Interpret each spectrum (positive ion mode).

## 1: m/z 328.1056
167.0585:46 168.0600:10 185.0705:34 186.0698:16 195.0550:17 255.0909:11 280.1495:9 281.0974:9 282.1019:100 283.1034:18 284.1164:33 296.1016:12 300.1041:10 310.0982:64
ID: Precursor loses CO2 to 284.1164, CH2O2 to 282.1019. Fragment formulas: 310.0982 C20H12N3O+, 282.1019 C19H12N3+. C20H14N3O2+; most likely C20H13N3O2 as [M+H]+. No structure assigned. Observed at 303 s.
Chance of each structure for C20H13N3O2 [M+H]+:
1-(1H-indol-3-yl)-9H-pyrido[3,4-b]indole-3-carboxylic acid, O=C(O)c1cc2c([nH]c3ccccc32)c(-c2c[nH]c3ccccc23)n1, p=45%
Bisindolylmaleimide, O=C1N=C(O)C(c2c[nH]c3ccccc23)=C1c1c[nH]c2ccccc12, p=3%
not listed, p=52%

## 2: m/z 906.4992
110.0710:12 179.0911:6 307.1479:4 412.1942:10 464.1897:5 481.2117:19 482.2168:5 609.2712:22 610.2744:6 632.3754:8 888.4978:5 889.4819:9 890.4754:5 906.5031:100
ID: Tentatively CC(C)CCCCCCCCCC(=O)NC(C(=O)NCC(=O)NC(C)C(=O)NC1COC(=O)C(CCC(N)=O)NC(=O)C(CCC(N)=O)NC(=O)C(Cc2cnc[nH]2)NC1=O)C(C)O or a related isomer (C41H67N11O12, [M+H]+). Likely class: Peptidomimetics. Observed at 305 s.

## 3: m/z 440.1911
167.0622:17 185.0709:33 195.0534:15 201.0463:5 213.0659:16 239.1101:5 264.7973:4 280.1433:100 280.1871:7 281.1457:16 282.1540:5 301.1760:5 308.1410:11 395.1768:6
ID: C22H26N5O5+; most likely C22H25N5O5 as [M+H]+. No structure assigned. This scan alone may not settle the call. Observed at 306 s.
Chance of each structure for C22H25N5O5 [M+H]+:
CC(C)CC(NC(=O)c1cc2c(cn1)[nH]c1ccccc12)C(=O)NC(CC(N)=O)C(=O)O (in silico), p=13%
not listed, p=87%

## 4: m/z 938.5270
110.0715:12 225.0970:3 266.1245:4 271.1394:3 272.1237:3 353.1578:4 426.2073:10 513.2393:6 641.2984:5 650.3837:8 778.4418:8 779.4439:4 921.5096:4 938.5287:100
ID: C42H72N11O13+; most likely C42H71N11O13 as [M+H]+. No structure assigned. Likely class: Polypeptides. Observed at 307 s.
Chance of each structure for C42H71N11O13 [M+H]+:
CCCCCCCCCCCCCC(=O)NC(CO)C(=O)NCC(=O)NC(C)C(=O)NC(CO)C(=O)NC(Cc1cnc[nH]1)C(=O)NC(CCC(N)=O)C(=O)NC(CCC(N)=O)C(=O)OC (in silico), p=10%
not listed, p=90%

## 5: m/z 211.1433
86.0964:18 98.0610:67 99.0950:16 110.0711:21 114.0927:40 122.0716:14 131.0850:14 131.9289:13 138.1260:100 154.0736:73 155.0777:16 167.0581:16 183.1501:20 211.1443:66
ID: Precursor loses CO to 183.1501. Tentatively Cyclo(proline-leucine), CC(C)CC1NC(=O)C2CCCN2C1=O or a related isomer (C11H18N2O2, [M+H]+). Observed at 310 s.
Chance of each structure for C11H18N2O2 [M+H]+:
Cyclo(proline-leucine), CC(C)CC1NC(=O)C2CCCN2C1=O, p=57%
not listed, p=43%

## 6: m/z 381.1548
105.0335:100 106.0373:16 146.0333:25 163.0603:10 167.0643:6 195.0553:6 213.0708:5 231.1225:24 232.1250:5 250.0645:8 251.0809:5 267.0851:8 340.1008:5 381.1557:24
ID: Formula candidates: C20H21N4O4+ (79% of fragment height). Observed at 311 s.

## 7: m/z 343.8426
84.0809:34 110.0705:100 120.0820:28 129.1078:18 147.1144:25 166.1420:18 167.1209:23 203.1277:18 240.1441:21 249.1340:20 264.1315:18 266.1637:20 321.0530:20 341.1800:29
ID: By mass alone: 84.0809 C5H10N+. Commonly read as 84.0809 (lysine or pipecolate immonium), though other structures fit. Observed at 311 s.

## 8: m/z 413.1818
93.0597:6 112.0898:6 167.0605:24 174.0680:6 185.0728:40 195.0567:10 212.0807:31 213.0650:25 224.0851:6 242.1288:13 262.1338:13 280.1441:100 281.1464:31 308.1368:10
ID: Fragments: 280.1441 C17H18N3O+, 212.0807 C12H10N3O+, 185.0728 C11H9N2O+. C21H25N4O5+; most likely C21H24N4O5 as [M+H]+. No structure assigned. Likely class: Carboxylic acids and derivatives. Observed at 314 s.

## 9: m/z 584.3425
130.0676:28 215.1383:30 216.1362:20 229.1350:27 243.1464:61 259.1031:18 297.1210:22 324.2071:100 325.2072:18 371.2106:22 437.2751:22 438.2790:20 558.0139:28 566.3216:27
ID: No annotation. Observed at 316 s.

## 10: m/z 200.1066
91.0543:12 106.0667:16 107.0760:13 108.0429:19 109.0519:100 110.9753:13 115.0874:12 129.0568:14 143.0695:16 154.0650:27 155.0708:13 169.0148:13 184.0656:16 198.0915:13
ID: Precursor loses C2H6O to 154.0650. C13H14NO+; most likely C13H13NO as [M+H]+. No structure assigned. Observed at 316 s.
Chance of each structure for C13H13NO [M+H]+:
p-(p-Toluidino)phenol, Cc1ccc(Nc2ccc(O)cc2)cc1, p=21%
not listed, p=79%

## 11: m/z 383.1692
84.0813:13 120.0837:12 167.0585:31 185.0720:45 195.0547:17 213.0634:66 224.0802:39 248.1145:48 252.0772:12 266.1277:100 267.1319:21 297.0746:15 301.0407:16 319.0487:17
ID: Tentatively CC(NC(=O)C(NC(=O)c1cc2c(cn1)[nH]c1ccccc12)C(C)C)C(=O)O or a related isomer (C20H22N4O4, [M+H]+). Likely class: Carboxylic acids and derivatives. This scan alone may not settle the call. Observed at 318 s.
Chance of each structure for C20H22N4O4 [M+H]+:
CC(NC(=O)C(NC(=O)c1cc2c(cn1)[nH]c1ccccc12)C(C)C)C(=O)O, p=60%
not listed, p=40%

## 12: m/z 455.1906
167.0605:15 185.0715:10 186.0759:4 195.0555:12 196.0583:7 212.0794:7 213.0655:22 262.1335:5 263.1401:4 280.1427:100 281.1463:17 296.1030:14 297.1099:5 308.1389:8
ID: Ion formula probably C23H27N4O6+. Observed at 321 s.

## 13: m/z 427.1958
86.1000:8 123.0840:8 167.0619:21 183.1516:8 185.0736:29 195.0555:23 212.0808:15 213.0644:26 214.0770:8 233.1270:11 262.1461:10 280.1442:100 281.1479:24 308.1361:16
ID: C22H27N4O5+; most likely C22H26N4O5 as [M+H]+. No structure assigned. Likely class: Carboxylic acids and derivatives. This scan alone may not settle the call. Observed at 325 s.
Chance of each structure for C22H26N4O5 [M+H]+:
CC(C)CC(NC(=O)c1cc2c(cn1)[nH]c1ccccc12)C(=O)NC(C(=O)O)C(C)O, p=28%
CCC(C)C(NC(=O)c1cc2c(cn1)[nH]c1ccccc12)C(=O)NC(C(=O)O)C(C)O, p=24%
not listed, p=48%

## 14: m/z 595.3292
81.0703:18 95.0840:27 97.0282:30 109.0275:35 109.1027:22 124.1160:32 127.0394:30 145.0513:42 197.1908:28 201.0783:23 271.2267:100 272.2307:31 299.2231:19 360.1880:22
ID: Precursor loses C12H20O10 to 271.2267. By mass alone: 109.1027 C8H13+. Observed at 326 s.

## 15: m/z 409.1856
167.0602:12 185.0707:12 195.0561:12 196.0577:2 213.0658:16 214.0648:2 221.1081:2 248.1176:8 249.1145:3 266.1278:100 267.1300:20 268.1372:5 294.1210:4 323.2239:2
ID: Tentatively CC(C)C(NC(=O)c1cc2c(cn1)[nH]c1ccccc12)C(=O)N1CCCC1C(=O)O or a related isomer (C22H24N4O4, [M+H]+). Observed at 330 s.
Chance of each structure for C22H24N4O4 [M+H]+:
CC(C)C(NC(=O)c1cc2c(cn1)[nH]c1ccccc12)C(=O)N1CCCC1C(=O)O, p=61%
not listed, p=39%

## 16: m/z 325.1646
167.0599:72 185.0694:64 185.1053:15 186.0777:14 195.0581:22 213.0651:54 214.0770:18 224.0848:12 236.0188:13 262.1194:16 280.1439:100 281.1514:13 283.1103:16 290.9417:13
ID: Precursor loses CH3NO to 280.1439. C18H21N4O2+; most likely C18H20N4O2 as [M+H]+. No structure assigned. This scan alone may not settle the call. Observed at 330 s.

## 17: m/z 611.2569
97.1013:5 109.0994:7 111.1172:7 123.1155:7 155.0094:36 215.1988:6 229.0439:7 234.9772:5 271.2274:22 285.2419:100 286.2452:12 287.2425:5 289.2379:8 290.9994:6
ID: By mass alone: 111.1172 C8H15+, 97.1013 C7H13+. Observed at 331 s.

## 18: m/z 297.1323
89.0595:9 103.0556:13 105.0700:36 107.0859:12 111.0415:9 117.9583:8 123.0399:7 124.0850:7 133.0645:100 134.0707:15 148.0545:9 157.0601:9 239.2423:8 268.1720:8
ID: By mass alone: 89.0595 C4H9O2+. Observed at 336 s.

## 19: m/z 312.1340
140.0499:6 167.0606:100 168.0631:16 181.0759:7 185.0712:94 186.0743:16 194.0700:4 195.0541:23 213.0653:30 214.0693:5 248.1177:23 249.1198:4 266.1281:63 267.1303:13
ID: Precursor loses CH2O2 to 266.1281, CH2O2 + H2O to 248.1177. Assigned ions: 266.1281 C16H16N3O+, 248.1177 C16H14N3+, 213.0653 C12H9N2O2+, 195.0541 C12H7N2O+, 185.0712 C11H9N2O+, 167.0606 C11H7N2+. [M+H]+ of C17H17N3O3; best candidate, uncertain: CC(C)C(NC(=O)c1cc2c(cn1)[nH]c1ccccc12)C(=O)O. Observed at 338 s.
Chance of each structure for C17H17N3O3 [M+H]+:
CC(C)C(NC(=O)c1cc2c(cn1)[nH]c1ccccc12)C(=O)O, p=58%
CC(C)C(NC(=O)c1nccc2c1[nH]c1ccccc12)C(=O)O (in silico), p=5%
not listed, p=37%

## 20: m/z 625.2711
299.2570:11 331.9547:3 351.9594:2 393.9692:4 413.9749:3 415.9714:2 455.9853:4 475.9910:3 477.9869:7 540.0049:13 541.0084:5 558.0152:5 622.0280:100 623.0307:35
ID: Ion formula probably C24H51O14P2+. This scan alone may not settle the call. Much of the strong signal is not assigned to this ion. Observed at 338 s.

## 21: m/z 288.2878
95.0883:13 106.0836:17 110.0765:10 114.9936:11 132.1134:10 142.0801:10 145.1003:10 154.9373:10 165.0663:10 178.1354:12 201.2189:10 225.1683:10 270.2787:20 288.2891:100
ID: Precursor loses H2O to 270.2787. Ion formula probably C17H38NO2+. This scan alone may not settle the call. Observed at 341 s.

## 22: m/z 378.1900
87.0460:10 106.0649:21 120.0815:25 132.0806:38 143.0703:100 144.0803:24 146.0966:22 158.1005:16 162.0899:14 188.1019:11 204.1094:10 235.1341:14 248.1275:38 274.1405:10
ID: C20H28NO6+; most likely C20H27NO6 as [M+H]+. No structure assigned. Observed at 341 s.
Chance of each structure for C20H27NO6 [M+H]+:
C=C(C)C(=O)OCC(O)CN(CC(O)COC(=O)C(=C)C)c1ccccc1, p=37%
not listed, p=63%

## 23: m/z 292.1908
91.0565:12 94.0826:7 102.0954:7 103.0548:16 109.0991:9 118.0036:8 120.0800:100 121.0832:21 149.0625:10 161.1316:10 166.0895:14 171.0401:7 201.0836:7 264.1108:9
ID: Main product ions: 120.0800 C8H10N+, 103.0548 C8H7+. [M+H]+ of C17H25NO3; probably Phe-C8:0, CCCCCCCC(=O)NC(Cc1ccccc1)C(=O)O or a near isomer. Likely class: Carboxylic acids and derivatives. Observed at 343 s.
Chance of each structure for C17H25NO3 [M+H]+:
Phe-C8:0, CCCCCCCC(=O)NC(Cc1ccccc1)C(=O)O, p=41%
2-(5,5-dimethylhexanoylamino)-3-phenylpropanoic acid, CC(C)(C)CCCC(=O)NC(Cc1ccccc1)C(=O)O, p=5%
CC(C)CCCCC(=O)NC(Cc1ccccc1)C(=O)O (in silico), p=4%
2-[(3-ethyl-4-methylpentanoyl)amino]-3-phenylpropanoic acid, CCC(CC(=O)NC(Cc1ccccc1)C(=O)O)C(C)C, p=3%
not listed, p=47%

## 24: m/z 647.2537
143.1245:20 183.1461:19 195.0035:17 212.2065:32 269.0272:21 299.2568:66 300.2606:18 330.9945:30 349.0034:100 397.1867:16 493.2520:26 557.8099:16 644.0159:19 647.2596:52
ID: Ion formula probably C24H50NaO14P2+. This scan alone may not settle the call. Observed at 345 s.

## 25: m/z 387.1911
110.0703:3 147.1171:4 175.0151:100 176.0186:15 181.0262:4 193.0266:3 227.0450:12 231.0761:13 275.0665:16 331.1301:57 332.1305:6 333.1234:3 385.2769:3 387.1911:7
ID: Precursor loses C4H8 to 331.1301. Ion formula probably C19H32O6P+. Observed at 346 s.
Chance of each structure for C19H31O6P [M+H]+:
CC(C)(C)c1ccc(OP2(=O)OCC(CO)(CO)CO2)c(C(C)(C)C)c1 (in silico), p=18%
not listed, p=82%

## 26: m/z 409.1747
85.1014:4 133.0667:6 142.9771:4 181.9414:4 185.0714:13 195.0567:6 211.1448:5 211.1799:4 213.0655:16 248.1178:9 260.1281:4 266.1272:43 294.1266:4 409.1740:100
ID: Ion formula probably C21H26N2NaO5+. Another ion of the same compound would help confirm this. Observed at 346 s.

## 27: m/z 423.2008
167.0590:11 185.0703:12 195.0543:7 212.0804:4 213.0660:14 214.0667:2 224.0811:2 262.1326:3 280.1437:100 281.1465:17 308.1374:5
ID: Tentatively CC(C)CC(NC(=O)c1cc2c(cn1)[nH]c1ccccc12)C(=O)N1CCCC1C(=O)O or a related isomer (C23H26N4O4, [M+H]+). Likely class: Carboxylic acids and derivatives. Observed at 347 s.
Chance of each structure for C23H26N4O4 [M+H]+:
CC(C)CC(NC(=O)c1cc2c(cn1)[nH]c1ccccc12)C(=O)N1CCCC1C(=O)O, p=67%
CCC(C)C(NC(=O)c1cc2c(cn1)[nH]c1ccccc12)C(=O)N1CCCC1C(=O)O, p=6%
not listed, p=27%

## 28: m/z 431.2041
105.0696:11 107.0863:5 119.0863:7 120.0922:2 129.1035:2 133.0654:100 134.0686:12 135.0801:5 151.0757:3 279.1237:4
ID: Assigned ions: 133.0654 C9H9O+, 119.0863 C9H11+, 107.0863 C8H11+, 105.0696 C8H9+. C24H31O7+; most likely C24H30O7 as [M+H]+. No structure assigned. Likely class: Benzene and substituted derivatives. Observed at 349 s.

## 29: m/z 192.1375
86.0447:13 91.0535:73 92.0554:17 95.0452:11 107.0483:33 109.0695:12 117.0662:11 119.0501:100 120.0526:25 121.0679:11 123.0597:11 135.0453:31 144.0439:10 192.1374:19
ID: Ion formula C12H18NO+; adduct and structure open. Likely class: Benzene and substituted derivatives. This scan alone may not settle the call. Observed at 351 s.

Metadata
Source given for the study: environmental samples
Mass spectrometer: maXis
Preparation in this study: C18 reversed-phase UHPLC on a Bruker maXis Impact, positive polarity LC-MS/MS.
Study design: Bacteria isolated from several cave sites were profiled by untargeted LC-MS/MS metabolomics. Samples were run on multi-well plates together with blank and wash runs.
Setting: cave
Material: bacterial isolate
Title: Cave Bacteria Metabolic Profiling
Repository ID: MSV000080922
